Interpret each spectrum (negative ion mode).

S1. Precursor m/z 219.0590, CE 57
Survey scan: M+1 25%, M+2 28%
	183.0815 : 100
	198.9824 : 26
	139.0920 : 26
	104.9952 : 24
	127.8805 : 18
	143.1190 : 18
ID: Precursor loses HCl to 183.0815, HPO3 to 139.0920. RT 149 s.

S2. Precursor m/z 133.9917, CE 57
	80.9652 : 100 (HO3S- loss of C3H3N)
	133.9915 : 16 (precursor)
	107.0363 : 15
	79.9576 : 11
ID: [M-H]- of C3H5NO3S, probably 2-cyanoethanesulfonic acid, N#CCCS(=O)(=O)O. Class: Organic sulfonic acids and derivatives. Confidence 0.78. RT 150 s.
Possible structures for C3H5NO3S [M-H]- (probability): 2-cyanoethanesulfonic acid, N#CCCS(=O)(=O)O 0.78; other 0.22

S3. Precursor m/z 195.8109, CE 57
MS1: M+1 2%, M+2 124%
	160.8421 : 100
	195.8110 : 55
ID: Likely inorganic or metal-containing ion. This scan alone may not settle the call. Confidence 0.78. RT 150 s.

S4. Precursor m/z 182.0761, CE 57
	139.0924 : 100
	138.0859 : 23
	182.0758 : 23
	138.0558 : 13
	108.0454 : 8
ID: Precursor loses CO2 to 138.0859. RT 150 s.

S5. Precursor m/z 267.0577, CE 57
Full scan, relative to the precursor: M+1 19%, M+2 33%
	231.0810 : 100 (C9H15N2O3S- loss of HCl)
	197.0937 : 64 (C9H13N2O3- loss of H3ClS)
	74.0248 : 56 (C2H4NO2- loss of C7H12ClNOS)
	153.1031 : 21 (C8H13N2O- loss of CH3ClO2S)
	185.0923 : 21 (C8H13N2O3- loss of CH3ClS)
	141.1028 : 10 (C7H13N2O- loss of C2H3ClO2S)
	222.9373 : 7
	118.0709 : 6
	197.0559 : 6
ID: Tentative composition C9H16ClN2O3S-. Class: Carboxylic acids and derivatives. Confidence 0.58. RT 150 s.

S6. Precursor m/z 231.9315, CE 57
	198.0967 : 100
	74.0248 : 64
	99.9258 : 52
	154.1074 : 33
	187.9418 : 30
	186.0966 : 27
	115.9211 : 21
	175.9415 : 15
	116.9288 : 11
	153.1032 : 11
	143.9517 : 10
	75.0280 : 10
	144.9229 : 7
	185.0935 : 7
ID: Likely inorganic or metal-containing ion. Confidence 0.80. The spectrum may be mixed. RT 151 s.

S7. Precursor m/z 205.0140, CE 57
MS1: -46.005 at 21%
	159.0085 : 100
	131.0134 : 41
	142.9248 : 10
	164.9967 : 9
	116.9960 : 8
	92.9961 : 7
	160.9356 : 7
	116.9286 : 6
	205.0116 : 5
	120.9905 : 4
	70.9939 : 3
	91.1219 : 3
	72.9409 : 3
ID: Precursor loses CH2O2 to 159.0085, C2H2O3 to 131.0134. RT 151 s.

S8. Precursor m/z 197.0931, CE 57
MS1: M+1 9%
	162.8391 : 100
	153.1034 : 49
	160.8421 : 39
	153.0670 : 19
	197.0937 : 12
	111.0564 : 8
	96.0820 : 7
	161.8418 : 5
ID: Precursor loses CO2 to 153.1034. RT 152 s.

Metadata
Sample origin: Homo sapiens
Instrument: Thermo Q Exactive HF hybrid Orbitrap
This injection: strain: A549; material: A549 cells; treatment: mock infection (DMEM only); time: 4 days; genotype: Human
Title: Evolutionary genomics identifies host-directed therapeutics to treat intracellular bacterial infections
